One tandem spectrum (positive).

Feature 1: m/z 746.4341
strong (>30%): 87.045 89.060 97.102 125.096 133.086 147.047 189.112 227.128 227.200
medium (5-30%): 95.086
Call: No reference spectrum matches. Formula candidates: C34H68NO14S+ (96% of fragment height). By mass alone: 125.096 C8H13O+, 97.102 C7H13+, 95.086 C7H11+, 89.060 C4H9O2+, 87.045 C4H7O2+. Often a marker: 89.060 (polyethylene glycol unit); isomers are possible. tR 5.0 min.

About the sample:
Source given for the study: environmental samples
Acquired on: Q-Exactive
Preparation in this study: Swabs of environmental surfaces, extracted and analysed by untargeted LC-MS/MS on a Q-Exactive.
Setting: human habitat
Material: environmental swab
Project: MS Human Habitat Group 2
Tags: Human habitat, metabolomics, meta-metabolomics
